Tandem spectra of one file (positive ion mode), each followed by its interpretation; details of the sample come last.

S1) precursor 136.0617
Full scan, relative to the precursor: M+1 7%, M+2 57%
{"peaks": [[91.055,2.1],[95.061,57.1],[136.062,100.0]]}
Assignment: Best ion formula, uncertain: C5H6N5+. This spectrum alone may not be enough to confirm it. Retention 388 s. CE 35.

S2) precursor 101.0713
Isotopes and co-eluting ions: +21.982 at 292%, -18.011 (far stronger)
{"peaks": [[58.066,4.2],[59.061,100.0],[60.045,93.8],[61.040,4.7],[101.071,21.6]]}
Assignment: Best ion formula, uncertain: C4H9N2O+. Estimated probability 0.88. Retention 398 s. CE 35.
Peak assignments: 58.066 C3H8N+; 59.061 C2H7N2+; 60.045 C2H6NO+; 101.071 C4H9N2O+ precursor

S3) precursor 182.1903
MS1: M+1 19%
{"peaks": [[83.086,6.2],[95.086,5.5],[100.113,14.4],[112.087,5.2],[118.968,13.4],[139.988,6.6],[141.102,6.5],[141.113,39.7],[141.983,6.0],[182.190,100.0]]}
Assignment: Best ion formula, uncertain: C12H24N+. Retention 408 s. CE 35.

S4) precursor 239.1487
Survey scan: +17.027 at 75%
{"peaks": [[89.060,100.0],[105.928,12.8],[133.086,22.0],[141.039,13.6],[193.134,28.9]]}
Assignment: [M+H]+ of C10H22O6; best candidate, uncertain: pentaethylene glycol, OCCOCCOCCOCCOCCO. Estimated probability 0.59. Retention 408 s. CE 35.
Structure candidates for C10H22O6 [M+H]+, most likely first: pentaethylene glycol, OCCOCCOCCOCCOCCO: 59%; something else: 41%
Peak assignments: 89.060 C4H9O2+; 133.086 C6H13O3+

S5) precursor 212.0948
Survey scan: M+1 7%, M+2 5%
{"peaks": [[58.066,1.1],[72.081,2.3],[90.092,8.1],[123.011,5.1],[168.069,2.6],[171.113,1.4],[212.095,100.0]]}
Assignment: The ion is C7H18NO4S+. Estimated probability 1.00. Retention 390 s. CE 35.
Structure candidates for C7H17NO4S [M+H]+, most likely first: C[N+](C)(CCO)CCCS(=O)(=O)[O-]: 30%; something else: 70%
Peak assignments: 58.066 C3H8N+; 72.081 C4H10N+; 90.092 C4H12NO+; 123.011 C3H7O3S+; 168.069 C5H14NO3S+; 212.095 C7H18NO4S+ precursor

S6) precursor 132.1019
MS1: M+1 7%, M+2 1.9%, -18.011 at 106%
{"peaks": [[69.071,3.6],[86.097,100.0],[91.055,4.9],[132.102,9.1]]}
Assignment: Tentatively Isoleucine, CCC(C)C(N)C(=O)O or a related isomer (C6H13NO2, [M+H]+). Likely class: Carboxylic acids and derivatives. Estimated probability 0.53. Retention 396 s. CE 35.
Structure candidates for C6H13NO2 [M+H]+, most likely first: Isoleucine, CCC(C)C(N)C(=O)O: 26%; Leucine, CC(C)CC(N)C(=O)O: 9%; Norleucine, CCCCC(N)C(=O)O: 3%; something else: 62%
Peak assignments: 86.097 C5H12N+; 132.102 C6H14NO2+ precursor

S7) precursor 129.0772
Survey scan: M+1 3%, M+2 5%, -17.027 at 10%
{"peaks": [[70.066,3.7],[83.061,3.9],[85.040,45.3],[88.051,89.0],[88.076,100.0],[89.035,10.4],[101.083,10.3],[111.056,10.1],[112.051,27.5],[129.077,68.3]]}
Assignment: The ion is C4H9N4O+. Estimated probability 0.96. Retention 428 s. CE 35.
Peak assignments: 85.040 C3H5N2O+; 112.051 C4H6N3O+; 129.077 C4H9N4O+ precursor

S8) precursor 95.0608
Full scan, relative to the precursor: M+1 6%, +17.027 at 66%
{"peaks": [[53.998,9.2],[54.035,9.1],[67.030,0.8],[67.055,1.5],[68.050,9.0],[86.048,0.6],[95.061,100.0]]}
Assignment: The ion is C5H7N2+. Estimated probability 1.00. Retention 415 s. CE 35.
Peak assignments: 54.035 C3H4N+; 67.030 C3H3N2+; 68.050 C4H6N+; 95.061 C5H7N2+ precursor

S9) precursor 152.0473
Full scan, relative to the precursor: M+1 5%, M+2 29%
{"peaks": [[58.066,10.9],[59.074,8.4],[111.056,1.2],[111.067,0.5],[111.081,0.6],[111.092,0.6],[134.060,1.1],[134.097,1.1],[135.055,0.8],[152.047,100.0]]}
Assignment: [M+K]+ of C6H11NO; best candidate, uncertain: Caprolactam, OC1=NCCCCC1. This ion alone may not settle the call. Estimated probability 0.58. Retention 424 s. CE 35.
Peak assignments: 58.066 C3H8N+; 152.047 C6H11KNO+ precursor

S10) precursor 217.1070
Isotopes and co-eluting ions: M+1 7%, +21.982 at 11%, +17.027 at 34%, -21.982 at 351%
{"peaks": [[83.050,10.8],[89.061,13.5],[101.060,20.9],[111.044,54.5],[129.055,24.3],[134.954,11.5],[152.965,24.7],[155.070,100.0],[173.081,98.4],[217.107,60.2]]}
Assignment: [M+H]+ of C10H16O5; best candidate, uncertain: Lactone G (AA-DEG), O=C1CCCCC(=O)OCCOCCO1. Estimated probability 0.61. Retention 410 s. CE 35.
Structure candidates for C10H16O5 [M+H]+, most likely first: Lactone G (AA-DEG), O=C1CCCCC(=O)OCCOCCO1: 61%; something else: 39%
Peak assignments: 83.050 C5H7O+; 89.061 C4H9O2+; 101.060 C5H9O2+; 111.044 C6H7O2+; 129.055 C6H9O3+; 155.070 C8H11O3+; 173.081 C8H13O4+; 217.107 C10H17O5+ precursor

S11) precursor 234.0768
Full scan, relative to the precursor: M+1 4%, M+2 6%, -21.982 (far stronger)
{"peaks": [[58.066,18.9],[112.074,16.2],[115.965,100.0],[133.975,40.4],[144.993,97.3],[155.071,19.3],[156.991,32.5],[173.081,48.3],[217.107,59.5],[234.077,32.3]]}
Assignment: The ion is C7H17NNaO4S+. This ion alone may not settle the call. Much of the strong signal is not assigned to this ion. Retention 426 s. CE 35.

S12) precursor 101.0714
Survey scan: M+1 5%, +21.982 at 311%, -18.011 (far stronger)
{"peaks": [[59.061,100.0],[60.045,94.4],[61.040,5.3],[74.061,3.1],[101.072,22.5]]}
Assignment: Best ion formula, uncertain: C4H9N2O+. Estimated probability 0.69. Retention 421 s. CE 35.
Peak assignments: 59.061 C2H7N2+; 60.045 C2H6NO+; 101.072 C4H9N2O+ precursor

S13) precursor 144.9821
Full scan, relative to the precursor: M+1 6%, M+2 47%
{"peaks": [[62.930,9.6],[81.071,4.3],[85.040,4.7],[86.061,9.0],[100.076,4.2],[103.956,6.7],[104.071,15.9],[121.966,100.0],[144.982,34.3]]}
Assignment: Reads as inorganic or metal-containing ion. Estimated probability 0.80. Retention 432 s. CE 35.

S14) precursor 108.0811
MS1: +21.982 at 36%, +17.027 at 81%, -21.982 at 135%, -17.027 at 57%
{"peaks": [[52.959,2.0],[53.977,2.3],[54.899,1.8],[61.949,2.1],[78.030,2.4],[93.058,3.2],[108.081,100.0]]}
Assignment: Best ion formula, uncertain: C7H10N+. Retention 410 s. CE 35.

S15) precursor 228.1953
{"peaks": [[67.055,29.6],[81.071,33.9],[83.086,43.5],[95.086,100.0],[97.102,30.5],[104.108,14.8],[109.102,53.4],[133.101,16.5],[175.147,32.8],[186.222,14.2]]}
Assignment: C13H26NO2+; most likely C13H25NO2 as [M+H]+. No structure assigned. Estimated probability 0.82. Retention 394 s. CE 35.
Peak assignments: 67.055 C5H7+; 81.071 C6H9+; 83.086 C6H11+; 95.086 C7H11+; 97.102 C7H13+; 104.108 C5H14NO+; 109.102 C8H13+; 133.101 C10H13+

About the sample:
Run details: blank injection
